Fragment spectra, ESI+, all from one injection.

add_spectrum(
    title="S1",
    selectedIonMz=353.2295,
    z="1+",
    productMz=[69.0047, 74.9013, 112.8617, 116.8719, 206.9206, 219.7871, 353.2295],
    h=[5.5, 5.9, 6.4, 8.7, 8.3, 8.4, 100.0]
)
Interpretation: Best ion formula, uncertain: C18H34NaO5+. A better scan would help confirm this. It comes off at 3.7 min.

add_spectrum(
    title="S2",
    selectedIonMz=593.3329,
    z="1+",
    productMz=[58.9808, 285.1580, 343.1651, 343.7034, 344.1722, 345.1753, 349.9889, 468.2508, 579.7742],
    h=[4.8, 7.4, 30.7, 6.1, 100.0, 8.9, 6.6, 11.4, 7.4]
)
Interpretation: C33H45N4O6+; most likely C33H44N4O6 as [M+H]+. No structure assigned. (p = 0.72). It comes off at 3.9 min.
Structure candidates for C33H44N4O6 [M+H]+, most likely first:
CCC1=C(C)C(Cc2[nH]c(C=C3N=C(CC4NC(=O)C(C)C4CC)C(C)=C3CCC(=O)O)c(CCC(=O)O)c2C)NC1=O (in silico) (0.16)
other (0.84)
Annotated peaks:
m/z 468.2508 C28H36O6+•
m/z 344.1722 C19H24N2O4+•
m/z 343.1651 C19H23N2O4+

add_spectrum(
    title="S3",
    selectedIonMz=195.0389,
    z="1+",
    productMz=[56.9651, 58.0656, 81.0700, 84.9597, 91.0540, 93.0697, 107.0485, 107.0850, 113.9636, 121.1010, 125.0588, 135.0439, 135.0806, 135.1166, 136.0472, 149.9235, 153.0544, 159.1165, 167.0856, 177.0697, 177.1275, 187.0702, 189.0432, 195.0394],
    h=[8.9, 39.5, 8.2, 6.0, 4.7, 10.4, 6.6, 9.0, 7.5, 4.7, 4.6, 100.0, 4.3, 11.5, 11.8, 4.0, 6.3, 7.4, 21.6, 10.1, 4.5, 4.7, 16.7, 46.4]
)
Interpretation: No formula scored well. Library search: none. It comes off at 3.6 min.

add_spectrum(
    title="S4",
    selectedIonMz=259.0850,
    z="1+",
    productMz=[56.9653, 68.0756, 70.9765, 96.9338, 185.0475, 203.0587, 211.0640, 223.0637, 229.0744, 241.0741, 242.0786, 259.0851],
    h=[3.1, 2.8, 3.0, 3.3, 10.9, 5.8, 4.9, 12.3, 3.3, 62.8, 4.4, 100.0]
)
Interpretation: Likely metal adduct ion. (p = 0.90). It comes off at 3.7 min.

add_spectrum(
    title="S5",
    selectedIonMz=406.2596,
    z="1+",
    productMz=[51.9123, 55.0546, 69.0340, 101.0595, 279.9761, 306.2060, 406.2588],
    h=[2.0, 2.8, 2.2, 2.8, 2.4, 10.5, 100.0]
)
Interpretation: Best ion formula, uncertain: C23H36NO5+. A better scan would help confirm this. (p = 0.67). It comes off at 3.7 min.
Annotated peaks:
m/z 406.2588 precursor
m/z 306.2060 C18H28NO3+
m/z 101.0595 C5H9O2+
m/z 69.0340 C4H5O+
m/z 55.0546 C4H7+

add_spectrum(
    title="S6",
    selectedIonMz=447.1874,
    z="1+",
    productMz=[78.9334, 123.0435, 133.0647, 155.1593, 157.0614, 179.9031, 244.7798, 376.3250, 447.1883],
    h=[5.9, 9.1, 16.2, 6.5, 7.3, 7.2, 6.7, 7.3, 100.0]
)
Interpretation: Best ion formula, uncertain: C24H28N2NaO5+. A better scan would help confirm this. It comes off at 3.8 min.

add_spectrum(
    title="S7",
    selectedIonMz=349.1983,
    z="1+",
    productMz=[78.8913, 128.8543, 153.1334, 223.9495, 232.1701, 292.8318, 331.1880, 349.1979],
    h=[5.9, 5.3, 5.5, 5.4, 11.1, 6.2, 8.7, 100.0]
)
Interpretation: Ion formula C18H30NaO5+; adduct and structure open. Another ion of the same compound would help confirm this. It comes off at 3.6 min.

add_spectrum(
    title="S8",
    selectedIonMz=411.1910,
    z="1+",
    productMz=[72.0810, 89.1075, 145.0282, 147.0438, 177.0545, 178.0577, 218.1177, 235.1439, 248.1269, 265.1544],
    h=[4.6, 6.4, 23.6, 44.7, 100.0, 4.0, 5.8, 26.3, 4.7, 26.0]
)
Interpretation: [M+H]+ of C23H26N2O5, probably COc1cc(C=CC(=O)NCCCCNC(=O)C=Cc2ccc(O)cc2)ccc1O. Class: Cinnamic acids and derivatives. (p = 0.71). It comes off at 3.6 min.
Structure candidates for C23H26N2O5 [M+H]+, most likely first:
COc1cc(C=CC(=O)NCCCCNC(=O)C=Cc2ccc(O)cc2)ccc1O (0.71)
Coumaroyl feruloylputrescine, COc1cc(C=CC(=O)N(CCCCN)C(=O)C=Cc2ccc(O)cc2)ccc1O (0.04)
other (0.25)
Annotated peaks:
m/z 265.1544 C14H21N2O3+
m/z 248.1269 C14H18NO3+
m/z 235.1439 C13H19N2O2+
m/z 218.1177 C13H16NO2+
m/z 177.0545 C10H9O3+ feruloyl acylium
m/z 147.0438 C9H7O2+ coumaroyl acylium
m/z 145.0282 C9H5O2+
m/z 89.1075 C4H13N2+
m/z 72.0810 C4H10N+

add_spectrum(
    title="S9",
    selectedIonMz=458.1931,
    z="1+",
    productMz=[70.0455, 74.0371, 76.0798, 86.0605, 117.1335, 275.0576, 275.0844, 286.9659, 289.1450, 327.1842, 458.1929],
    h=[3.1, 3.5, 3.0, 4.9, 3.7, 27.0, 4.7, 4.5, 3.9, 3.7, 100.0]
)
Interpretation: By mass alone: 86.0605 C4H8NO+. No formula scored well. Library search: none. It comes off at 3.7 min.

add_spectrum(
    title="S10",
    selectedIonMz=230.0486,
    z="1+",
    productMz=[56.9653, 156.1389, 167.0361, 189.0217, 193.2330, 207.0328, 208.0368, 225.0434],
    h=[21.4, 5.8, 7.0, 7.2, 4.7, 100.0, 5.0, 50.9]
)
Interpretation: Likely siloxane background ion. (p = 0.95). It comes off at 3.6 min.

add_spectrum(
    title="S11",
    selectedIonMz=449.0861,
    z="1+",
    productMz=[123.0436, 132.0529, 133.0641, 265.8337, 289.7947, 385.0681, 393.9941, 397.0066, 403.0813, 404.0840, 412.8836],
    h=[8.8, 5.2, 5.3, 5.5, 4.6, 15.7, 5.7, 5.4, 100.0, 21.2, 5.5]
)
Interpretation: Best ion formula, uncertain: C24H17O9+. A better scan would help confirm this. (p = 0.73). It comes off at 3.8 min.
Annotated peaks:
m/z 403.0813 C23H15O7+
m/z 133.0641 C9H9O+
m/z 123.0436 C7H7O2+

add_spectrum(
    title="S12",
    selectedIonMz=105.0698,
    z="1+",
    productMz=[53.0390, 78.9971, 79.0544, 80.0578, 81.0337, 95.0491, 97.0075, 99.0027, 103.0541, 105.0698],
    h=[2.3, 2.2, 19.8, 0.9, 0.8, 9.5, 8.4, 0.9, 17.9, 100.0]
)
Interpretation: Ion formula C8H9+; adduct and structure open. It comes off at 3.6 min.

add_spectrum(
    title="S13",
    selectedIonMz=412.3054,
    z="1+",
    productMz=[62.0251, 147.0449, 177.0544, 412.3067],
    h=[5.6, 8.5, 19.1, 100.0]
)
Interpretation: Best ion formula, uncertain: C23H42NO5+. A better scan would help confirm this. (p = 0.69). It comes off at 3.8 min.
Annotated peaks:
m/z 412.3067 precursor
m/z 177.0544 C10H9O3+

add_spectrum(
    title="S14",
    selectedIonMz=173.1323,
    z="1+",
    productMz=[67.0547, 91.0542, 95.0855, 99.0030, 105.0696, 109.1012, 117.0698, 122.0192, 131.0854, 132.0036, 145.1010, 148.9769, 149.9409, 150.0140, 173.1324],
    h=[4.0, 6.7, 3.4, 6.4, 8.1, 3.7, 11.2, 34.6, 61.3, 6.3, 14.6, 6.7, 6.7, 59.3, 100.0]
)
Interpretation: Ion formula C13H17+; adduct and structure open. It comes off at 4.0 min.

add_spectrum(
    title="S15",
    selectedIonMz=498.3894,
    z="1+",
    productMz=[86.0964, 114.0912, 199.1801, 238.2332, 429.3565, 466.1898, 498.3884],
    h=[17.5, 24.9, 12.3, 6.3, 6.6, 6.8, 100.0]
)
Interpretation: Best ion formula, uncertain: C27H52N3O5+. A better scan would help confirm this. (p = 0.69). It comes off at 3.8 min.
Annotated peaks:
m/z 498.3884 precursor
m/z 429.3565 C25H49O5+
m/z 199.1801 C11H23N2O+
m/z 114.0912 C6H12NO+
m/z 86.0964 C5H12N+

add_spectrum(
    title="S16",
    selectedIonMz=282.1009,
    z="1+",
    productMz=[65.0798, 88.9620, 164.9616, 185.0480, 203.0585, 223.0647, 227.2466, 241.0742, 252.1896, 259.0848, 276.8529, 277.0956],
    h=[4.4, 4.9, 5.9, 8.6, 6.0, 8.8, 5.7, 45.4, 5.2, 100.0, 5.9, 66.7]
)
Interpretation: Likely metal adduct ion. (p = 0.75). It comes off at 3.7 min.

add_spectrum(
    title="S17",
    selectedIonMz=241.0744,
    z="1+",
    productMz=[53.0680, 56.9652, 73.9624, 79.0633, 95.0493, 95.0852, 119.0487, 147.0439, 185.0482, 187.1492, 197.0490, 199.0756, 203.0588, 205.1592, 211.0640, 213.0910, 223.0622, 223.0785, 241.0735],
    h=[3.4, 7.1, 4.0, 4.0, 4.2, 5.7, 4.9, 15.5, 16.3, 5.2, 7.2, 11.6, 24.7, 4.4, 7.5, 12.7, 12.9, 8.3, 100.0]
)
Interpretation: Mass differences fit CH2O to 211.0640. By mass alone: 95.0852 C7H11+, 95.0493 C6H7O+. No formula scored well. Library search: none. It comes off at 3.7 min.

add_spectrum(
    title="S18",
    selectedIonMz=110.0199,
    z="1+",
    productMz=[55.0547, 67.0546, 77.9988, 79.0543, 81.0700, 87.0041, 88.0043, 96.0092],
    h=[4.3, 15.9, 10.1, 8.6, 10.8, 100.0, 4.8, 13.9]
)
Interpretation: Probably not a sample metabolite as such: magnesium adduct ion, MgC2H4N3O+. A better scan would help confirm this. (p = 0.90). It comes off at 3.8 min.

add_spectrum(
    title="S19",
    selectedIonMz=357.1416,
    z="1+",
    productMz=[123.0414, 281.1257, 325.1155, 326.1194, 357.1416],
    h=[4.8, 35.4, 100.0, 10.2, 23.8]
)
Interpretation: C17H22N2NaO5+; most likely C17H22N2O5 as [M+Na]+. No structure assigned. (p = 0.80). It comes off at 3.6 min.
Annotated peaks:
m/z 357.1416 precursor
m/z 325.1155 C16H18N2NaO4+
m/z 281.1257 C15H18N2NaO2+
m/z 123.0414 C5H8NaO2+

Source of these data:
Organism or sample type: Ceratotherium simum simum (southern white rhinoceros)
Mass spectrometer: Q Exactive
Study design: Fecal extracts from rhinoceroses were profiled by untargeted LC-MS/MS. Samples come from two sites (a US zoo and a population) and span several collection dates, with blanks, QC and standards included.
Extract: methanol-water (1:1)
Material: feces
Method: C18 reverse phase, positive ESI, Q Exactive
Health: healthy
Latitude and longitude as deposited: 32.88 N, 117.23 W
Sex: female
Setting: zoo
Study: SD Zoo - Rhino fecal samples 2019
Tags: Rhino, fecal
